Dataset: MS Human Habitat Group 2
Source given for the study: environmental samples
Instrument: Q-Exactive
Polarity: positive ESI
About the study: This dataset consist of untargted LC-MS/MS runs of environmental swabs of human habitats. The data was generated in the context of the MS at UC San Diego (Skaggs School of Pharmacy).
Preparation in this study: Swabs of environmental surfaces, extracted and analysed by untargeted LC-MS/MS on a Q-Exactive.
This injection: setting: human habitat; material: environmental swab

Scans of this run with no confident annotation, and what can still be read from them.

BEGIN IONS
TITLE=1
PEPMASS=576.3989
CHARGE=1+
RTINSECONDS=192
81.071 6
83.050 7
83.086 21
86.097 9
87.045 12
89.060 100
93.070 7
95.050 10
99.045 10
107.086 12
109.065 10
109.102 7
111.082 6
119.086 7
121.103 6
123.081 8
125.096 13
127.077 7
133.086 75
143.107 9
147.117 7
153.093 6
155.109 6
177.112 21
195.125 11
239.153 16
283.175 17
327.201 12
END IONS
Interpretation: Small ions: 147.117 C11H15+, 143.107 C8H15O2+, 125.096 C8H13O+, 123.081 C8H11O+, 119.086 C9H11+, 109.102 C8H13+, 109.065 C7H9O+, 107.086 C8H11+, 99.045 C5H7O2+, 95.050 C6H7O+, 93.070 C7H9+, 89.060 C4H9O2+, 87.045 C4H7O2+, 86.097 C5H12N+, 83.086 C6H11+, 83.050 C5H7O+. Commonly read as 89.060 (polyethylene glycol unit), though other structures fit. Tentative formulas, best first: C28H60NNaO7P+ (100% of fragment height).

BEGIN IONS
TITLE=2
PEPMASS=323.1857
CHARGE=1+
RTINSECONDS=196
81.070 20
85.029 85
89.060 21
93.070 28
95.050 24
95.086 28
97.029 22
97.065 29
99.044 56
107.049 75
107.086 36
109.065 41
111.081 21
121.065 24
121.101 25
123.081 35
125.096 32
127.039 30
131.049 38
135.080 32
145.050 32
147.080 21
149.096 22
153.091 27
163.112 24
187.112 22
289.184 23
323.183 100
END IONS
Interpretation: Tentative formulas, best first: C18H27O5+ (96% of fragment height). Top candidate: [M+H]+ of C18H26O5. Assuming C18H27O5+: peaks explained: 187.112 C13H15O+, 163.112 C11H15O+, 153.091 C9H13O2+, 149.096 C10H13O+, 147.080 C10H11O+, 145.050 C6H9O4+, 135.080 C9H11O+, 131.049 C9H7O+, 127.039 C6H7O3+, 125.096 C8H13O+, 123.081 C8H11O+, 121.101 C9H13+, 121.065 C8H9O+, 111.081 C7H11O+, 109.065 C7H9O+, 107.086 C8H11+, 107.049 C7H7O+, 99.044 C5H7O2+, 97.065 C6H9O+, 97.029 C5H5O2+, 95.086 C7H11+, 95.050 C6H7O+, 93.070 C7H9+, 85.029 C4H5O2+, 81.070 C6H9+. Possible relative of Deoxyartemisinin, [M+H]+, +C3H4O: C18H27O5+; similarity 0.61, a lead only.

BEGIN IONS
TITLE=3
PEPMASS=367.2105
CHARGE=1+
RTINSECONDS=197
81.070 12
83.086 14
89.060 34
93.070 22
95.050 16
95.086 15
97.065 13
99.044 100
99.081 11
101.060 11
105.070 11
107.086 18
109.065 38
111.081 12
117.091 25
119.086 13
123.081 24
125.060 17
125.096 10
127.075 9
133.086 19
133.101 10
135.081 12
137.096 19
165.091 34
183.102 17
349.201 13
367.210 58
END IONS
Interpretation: Likely formula C20H30O6 ([M+H]+, ion C20H31O6+). A better scan would help confirm this.
Peaks: 81.070 = C6H9+; 83.086 = C6H11+; 89.060 = C4H9O2+; 93.070 = C7H9+; 95.050 = C6H7O+; 95.086 = C7H11+; 97.065 = C6H9O+; 99.044 = C5H7O2+; 99.081 = C6H11O+; 101.060 = C5H9O2+; 105.070 = C8H9+; 107.086 = C8H11+; 109.065 = C7H9O+; 111.081 = C7H11O+; 117.091 = C6H13O2+; 119.086 = C9H11+; 123.081 = C8H11O+; 125.060 = C7H9O2+; 125.096 = C8H13O+; 127.075 = C7H11O2+; 135.081 = C9H11O+; 137.096 = C9H13O+; 165.091 = C10H13O2+; 183.102 = C10H15O3+; 349.201 = C20H29O5+; 367.210 = C20H31O6+ precursor

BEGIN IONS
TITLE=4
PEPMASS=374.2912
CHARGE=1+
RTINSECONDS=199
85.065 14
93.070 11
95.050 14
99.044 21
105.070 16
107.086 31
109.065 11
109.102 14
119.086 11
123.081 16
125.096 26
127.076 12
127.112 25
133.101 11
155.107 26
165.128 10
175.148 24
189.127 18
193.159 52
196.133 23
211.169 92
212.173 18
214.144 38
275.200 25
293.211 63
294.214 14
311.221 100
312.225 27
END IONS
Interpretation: Ion formula probably C20H40NO5+. The call may need more than this one scan.
Peaks: 85.065 = C5H9O+; 93.070 = C7H9+; 95.050 = C6H7O+; 99.044 = C5H7O2+; 105.070 = C8H9+; 107.086 = C8H11+; 109.065 = C7H9O+; 109.102 = C8H13+; 119.086 = C9H11+; 123.081 = C8H11O+; 125.096 = C8H13O+; 127.076 = C7H11O2+; 127.112 = C8H15O+; 155.107 = C9H15O2+; 165.128 = C11H17O+; 175.148 = C13H19+; 189.127 = C13H17O+; 193.159 = C13H21O+; 196.133 = C11H18NO2+; 211.169 = C13H23O2+; 214.144 = C11H20NO3+; 275.200 = C18H27O2+; 293.211 = C18H29O3+; 311.221 = C18H31O4+

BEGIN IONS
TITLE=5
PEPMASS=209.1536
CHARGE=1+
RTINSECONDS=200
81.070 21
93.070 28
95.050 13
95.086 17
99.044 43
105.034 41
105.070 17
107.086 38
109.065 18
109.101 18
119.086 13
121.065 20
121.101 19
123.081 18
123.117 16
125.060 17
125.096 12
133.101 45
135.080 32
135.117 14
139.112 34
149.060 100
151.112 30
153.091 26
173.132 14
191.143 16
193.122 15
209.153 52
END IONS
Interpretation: Likely formula C13H20O2 ([M+H]+, ion C13H21O2+).
Peaks: 81.070 = C6H9+; 93.070 = C7H9+; 95.050 = C6H7O+; 95.086 = C7H11+; 99.044 = C5H7O2+; 105.034 = C7H5O+; 105.070 = C8H9+; 107.086 = C8H11+; 109.065 = C7H9O+; 109.101 = C8H13+; 119.086 = C9H11+; 121.065 = C8H9O+; 121.101 = C9H13+; 123.081 = C8H11O+; 123.117 = C9H15+; 125.060 = C7H9O2+; 125.096 = C8H13O+; 135.080 = C9H11O+; 135.117 = C10H15+; 139.112 = C9H15O+; 151.112 = C10H15O+; 153.091 = C9H13O2+; 173.132 = C13H17+; 191.143 = C13H19O+; 193.122 = C12H17O2+; 209.153 = C13H21O2+ precursor
Candidates for C13H20O2 [M+H]+, with the chance of each: CC(=O)C=CC12OC1(C)CCCC2(C)C 0.07; CC1=CC(=O)CC(C)(C)C1C=CC(C)O 0.06; other 0.87

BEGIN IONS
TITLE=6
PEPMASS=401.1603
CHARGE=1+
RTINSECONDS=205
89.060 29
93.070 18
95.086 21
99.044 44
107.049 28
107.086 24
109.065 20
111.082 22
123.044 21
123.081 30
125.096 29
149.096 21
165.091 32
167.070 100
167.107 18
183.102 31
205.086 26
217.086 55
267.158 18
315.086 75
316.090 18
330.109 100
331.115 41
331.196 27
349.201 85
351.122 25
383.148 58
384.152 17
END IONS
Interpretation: Ion formula probably C22H25O7+.
Peaks: 89.060 = C4H9O2+; 93.070 = C7H9+; 95.086 = C7H11+; 99.044 = C5H7O2+; 107.049 = C7H7O+; 107.086 = C8H11+; 109.065 = C7H9O+; 123.044 = C7H7O2+; 123.081 = C8H11O+; 125.096 = C8H13O+; 149.096 = C10H13O+; 165.091 = C10H13O2+; 167.070 = C9H11O3+; 167.107 = C10H15O2+; 183.102 = C10H15O3+; 205.086 = C12H13O3+; 217.086 = C13H13O3+; 315.086 = C17H15O6+; 330.109 = C18H18O6+•; 351.122 = C21H19O5+; 383.148 = C22H23O6+

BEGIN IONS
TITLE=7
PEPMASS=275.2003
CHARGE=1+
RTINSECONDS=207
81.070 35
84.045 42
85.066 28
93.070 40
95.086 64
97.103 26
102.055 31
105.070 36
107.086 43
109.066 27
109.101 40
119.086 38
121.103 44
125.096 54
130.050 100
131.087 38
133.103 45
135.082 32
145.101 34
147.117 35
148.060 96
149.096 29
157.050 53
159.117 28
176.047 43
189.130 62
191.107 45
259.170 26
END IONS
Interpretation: Small ions: 159.117 C12H15+, 149.096 C10H13O+, 147.117 C11H15+, 145.101 C11H13+, 125.096 C8H13O+, 119.086 C9H11+, 109.101 C8H13+, 107.086 C8H11+, 105.070 C8H9+, 95.086 C7H11+, 93.070 C7H9+, 81.070 C6H9+.

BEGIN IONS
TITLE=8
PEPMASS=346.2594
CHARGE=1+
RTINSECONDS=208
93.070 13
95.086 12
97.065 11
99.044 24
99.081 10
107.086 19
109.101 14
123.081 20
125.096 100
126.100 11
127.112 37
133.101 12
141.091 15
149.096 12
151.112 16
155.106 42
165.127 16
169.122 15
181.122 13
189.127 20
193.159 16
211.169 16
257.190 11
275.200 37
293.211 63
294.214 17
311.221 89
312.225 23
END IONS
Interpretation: Likely formula C18H32O5 ([M+NH4]+, ion C18H36NO5+).
Peaks: 93.070 = C7H9+; 95.086 = C7H11+; 97.065 = C6H9O+; 99.044 = C5H7O2+; 99.081 = C6H11O+; 107.086 = C8H11+; 109.101 = C8H13+; 123.081 = C8H11O+; 125.096 = C8H13O+; 127.112 = C8H15O+; 141.091 = C8H13O2+; 149.096 = C10H13O+; 151.112 = C10H15O+; 155.106 = C9H15O2+; 165.127 = C11H17O+; 169.122 = C10H17O2+; 181.122 = C11H17O2+; 189.127 = C13H17O+; 211.169 = C13H23O2+; 257.190 = C18H25O+; 275.200 = C18H27O2+; 293.211 = C18H29O3+; 311.221 = C18H31O4+

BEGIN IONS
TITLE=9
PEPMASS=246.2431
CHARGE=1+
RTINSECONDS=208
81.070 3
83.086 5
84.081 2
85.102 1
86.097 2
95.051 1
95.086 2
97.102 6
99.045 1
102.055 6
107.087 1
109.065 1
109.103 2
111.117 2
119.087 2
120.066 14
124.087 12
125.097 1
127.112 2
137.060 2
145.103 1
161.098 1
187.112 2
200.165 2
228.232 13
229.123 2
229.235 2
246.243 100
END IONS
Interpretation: Ion formula probably C14H32NO2+.

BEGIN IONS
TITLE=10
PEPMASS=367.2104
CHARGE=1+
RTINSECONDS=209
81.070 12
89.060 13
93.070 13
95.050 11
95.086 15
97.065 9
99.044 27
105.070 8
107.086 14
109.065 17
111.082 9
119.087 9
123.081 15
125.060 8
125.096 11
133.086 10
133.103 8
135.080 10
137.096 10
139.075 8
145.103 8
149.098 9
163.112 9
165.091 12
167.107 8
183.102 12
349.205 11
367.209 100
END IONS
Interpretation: Tentative formulas, best first: C20H31O6+ (87% of fragment height). Assuming C20H31O6+: assigned ions: 183.102 C10H15O3+, 167.107 C10H15O2+, 165.091 C10H13O2+, 163.112 C11H15O+, 139.075 C8H11O2+, 137.096 C9H13O+, 135.080 C9H11O+, 125.096 C8H13O+, 125.060 C7H9O2+, 123.081 C8H11O+, 109.065 C7H9O+, 107.086 C8H11+, 105.070 C8H9+, 99.044 C5H7O2+, 97.065 C6H9O+, 95.086 C7H11+, 95.050 C6H7O+, 93.070 C7H9+, 89.060 C4H9O2+, 81.070 C6H9+. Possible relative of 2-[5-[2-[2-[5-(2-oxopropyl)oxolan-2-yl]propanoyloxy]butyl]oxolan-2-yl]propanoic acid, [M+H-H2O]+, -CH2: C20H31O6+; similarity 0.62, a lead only.

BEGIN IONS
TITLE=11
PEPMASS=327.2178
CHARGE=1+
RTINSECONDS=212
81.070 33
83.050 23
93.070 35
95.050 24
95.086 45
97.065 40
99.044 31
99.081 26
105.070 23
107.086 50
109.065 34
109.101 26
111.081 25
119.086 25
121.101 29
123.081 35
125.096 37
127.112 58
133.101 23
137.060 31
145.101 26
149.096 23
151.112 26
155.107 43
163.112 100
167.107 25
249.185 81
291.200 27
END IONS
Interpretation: Likely formula C18H30O5 ([M+H]+, ion C18H31O5+).
Peaks: 81.070 = C6H9+; 83.050 = C5H7O+; 93.070 = C7H9+; 95.050 = C6H7O+; 95.086 = C7H11+; 97.065 = C6H9O+; 99.044 = C5H7O2+; 99.081 = C6H11O+; 105.070 = C8H9+; 107.086 = C8H11+; 109.065 = C7H9O+; 109.101 = C8H13+; 111.081 = C7H11O+; 119.086 = C9H11+; 121.101 = C9H13+; 123.081 = C8H11O+; 125.096 = C8H13O+; 127.112 = C8H15O+; 137.060 = C8H9O2+; 145.101 = C11H13+; 149.096 = C10H13O+; 151.112 = C10H15O+; 155.107 = C9H15O2+; 163.112 = C11H15O+; 167.107 = C10H15O2+; 249.185 = C16H25O2+

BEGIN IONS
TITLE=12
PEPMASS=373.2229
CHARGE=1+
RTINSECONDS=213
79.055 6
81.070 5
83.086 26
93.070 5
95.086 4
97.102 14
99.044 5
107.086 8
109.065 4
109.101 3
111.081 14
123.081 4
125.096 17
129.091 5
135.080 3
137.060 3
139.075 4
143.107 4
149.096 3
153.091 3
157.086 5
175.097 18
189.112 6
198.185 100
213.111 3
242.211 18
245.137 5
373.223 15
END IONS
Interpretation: Ion formula probably C19H33O7+. Another ion of the same compound would help confirm this.

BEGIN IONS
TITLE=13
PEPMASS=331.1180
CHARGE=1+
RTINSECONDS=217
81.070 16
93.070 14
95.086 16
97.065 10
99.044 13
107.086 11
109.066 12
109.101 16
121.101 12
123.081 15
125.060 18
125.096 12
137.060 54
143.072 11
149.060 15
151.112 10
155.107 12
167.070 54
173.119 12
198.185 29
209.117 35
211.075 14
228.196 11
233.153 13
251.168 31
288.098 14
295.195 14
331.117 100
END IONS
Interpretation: Likely formula C18H18O6 ([M+H]+, ion C18H19O6+). A better scan would help confirm this.
Peaks: 81.070 = C6H9+; 93.070 = C7H9+; 95.086 = C7H11+; 97.065 = C6H9O+; 99.044 = C5H7O2+; 107.086 = C8H11+; 109.101 = C8H13+; 121.101 = C9H13+; 123.081 = C8H11O+; 125.060 = C7H9O2+; 125.096 = C8H13O+; 137.060 = C8H9O2+; 149.060 = C9H9O2+; 151.112 = C10H15O+; 167.070 = C9H11O3+; 211.075 = C14H11O2+; 288.098 = C16H16O5+•; 331.117 = C18H19O6+ precursor

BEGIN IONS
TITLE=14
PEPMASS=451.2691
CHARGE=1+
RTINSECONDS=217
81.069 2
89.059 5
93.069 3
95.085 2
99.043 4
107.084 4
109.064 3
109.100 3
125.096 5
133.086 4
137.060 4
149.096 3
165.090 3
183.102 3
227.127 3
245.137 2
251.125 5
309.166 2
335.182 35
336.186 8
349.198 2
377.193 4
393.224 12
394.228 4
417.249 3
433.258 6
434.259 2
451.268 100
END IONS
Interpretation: Mass differences fit H2O to 433.258. Small ions: 125.096 C8H13O+, 81.069 C6H9+.

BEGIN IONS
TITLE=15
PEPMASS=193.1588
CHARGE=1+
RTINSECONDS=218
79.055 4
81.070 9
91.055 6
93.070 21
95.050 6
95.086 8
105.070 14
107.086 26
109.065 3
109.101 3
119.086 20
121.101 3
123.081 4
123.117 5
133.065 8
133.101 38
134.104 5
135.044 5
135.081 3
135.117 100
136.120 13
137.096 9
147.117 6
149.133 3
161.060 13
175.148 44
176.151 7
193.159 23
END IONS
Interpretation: Likely formula C13H20O ([M+H]+, ion C13H21O+).
Peaks: 81.070 = C6H9+; 91.055 = C7H7+; 93.070 = C7H9+; 95.050 = C6H7O+; 95.086 = C7H11+; 105.070 = C8H9+; 107.086 = C8H11+; 119.086 = C9H11+; 123.117 = C9H15+; 135.117 = C10H15+; 137.096 = C9H13O+; 147.117 = C11H15+; 175.148 = C13H19+; 193.159 = C13H21O+ precursor
Candidates for C13H20O [M+H]+, with the chance of each: Ionone, CC(=O)C=CC1C(C)=CCCC1(C)C 0.10; 1-(3-methyl-6-prop-1-en-2-ylcyclohex-2-en-1-yl)propan-2-one, C=C(C)C1CCC(C)=CC1CC(C)=O 0.05; pseudoionone, CC(=O)C=CC=C(C)CCC=C(C)C 0.04; other 0.81

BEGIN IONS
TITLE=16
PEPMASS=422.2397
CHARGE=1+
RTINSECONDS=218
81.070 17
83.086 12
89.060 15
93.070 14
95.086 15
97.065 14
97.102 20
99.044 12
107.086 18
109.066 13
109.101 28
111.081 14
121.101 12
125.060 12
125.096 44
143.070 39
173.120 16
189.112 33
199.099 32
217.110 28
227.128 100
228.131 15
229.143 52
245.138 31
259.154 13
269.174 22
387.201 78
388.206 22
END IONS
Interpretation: Ion formula probably C19H36NO9+. A better scan would help confirm this.
Peaks: 81.070 = C6H9+; 83.086 = C6H11+; 89.060 = C4H9O2+; 93.070 = C7H9+; 95.086 = C7H11+; 97.065 = C6H9O+; 97.102 = C7H13+; 99.044 = C5H7O2+; 107.086 = C8H11+; 109.101 = C8H13+; 111.081 = C7H11O+; 121.101 = C9H13+; 125.060 = C7H9O2+; 125.096 = C8H13O+; 143.070 = C7H11O3+; 173.120 = C12H15N+•; 189.112 = C9H17O4+; 199.099 = C13H13NO+•; 217.110 = C13H15NO2+•; 227.128 = C12H19O4+; 229.143 = C12H21O4+; 245.138 = C12H21O5+; 259.154 = C13H23O5+; 269.174 = C15H25O4+; 387.201 = C19H31O8+

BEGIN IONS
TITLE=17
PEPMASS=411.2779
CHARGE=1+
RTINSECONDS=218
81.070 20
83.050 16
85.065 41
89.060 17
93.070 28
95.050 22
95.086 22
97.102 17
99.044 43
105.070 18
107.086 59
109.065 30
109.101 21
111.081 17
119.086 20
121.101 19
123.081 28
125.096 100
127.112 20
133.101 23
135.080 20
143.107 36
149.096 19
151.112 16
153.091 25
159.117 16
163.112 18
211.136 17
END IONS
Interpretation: Small ions: 159.117 C12H15+, 151.112 C10H15O+, 149.096 C10H13O+, 135.080 C9H11O+, 127.112 C8H15O+, 125.096 C8H13O+, 123.081 C8H11O+, 121.101 C9H13+, 119.086 C9H11+, 111.081 C7H11O+, 109.101 C8H13+, 109.065 C7H9O+, 107.086 C8H11+, 105.070 C8H9+, 99.044 C5H7O2+, 97.102 C7H13+, 95.086 C7H11+, 95.050 C6H7O+, 93.070 C7H9+, 89.060 C4H9O2+, 85.065 C5H9O+, 83.050 C5H7O+, 81.070 C6H9+. Commonly read as 89.060 (polyethylene glycol unit), though other structures fit.

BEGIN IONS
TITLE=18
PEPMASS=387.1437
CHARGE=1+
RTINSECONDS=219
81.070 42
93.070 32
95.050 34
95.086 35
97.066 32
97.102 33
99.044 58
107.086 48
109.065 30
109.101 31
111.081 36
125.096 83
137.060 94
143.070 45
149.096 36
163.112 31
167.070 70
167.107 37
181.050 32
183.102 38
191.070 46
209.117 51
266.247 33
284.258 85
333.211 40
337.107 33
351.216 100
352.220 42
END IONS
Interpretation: Small ions: 149.096 C10H13O+, 125.096 C8H13O+, 111.081 C7H11O+, 109.101 C8H13+, 109.065 C7H9O+, 107.086 C8H11+, 99.044 C5H7O2+, 97.102 C7H13+, 95.086 C7H11+, 95.050 C6H7O+, 93.070 C7H9+, 81.070 C6H9+.

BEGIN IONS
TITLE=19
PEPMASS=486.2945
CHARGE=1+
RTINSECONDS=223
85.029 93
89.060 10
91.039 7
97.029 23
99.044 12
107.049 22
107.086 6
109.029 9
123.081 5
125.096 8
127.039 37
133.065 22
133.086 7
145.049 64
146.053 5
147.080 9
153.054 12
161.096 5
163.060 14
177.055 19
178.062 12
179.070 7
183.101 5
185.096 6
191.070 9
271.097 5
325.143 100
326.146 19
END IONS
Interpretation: Small ions: 127.039 C6H7O3+, 125.096 C8H13O+, 123.081 C8H11O+, 109.029 C6H5O2+, 107.086 C8H11+, 107.049 C7H7O+, 99.044 C5H7O2+, 97.029 C5H5O2+, 91.039 C3H7O3+, 89.060 C4H9O2+, 85.029 C4H5O2+.
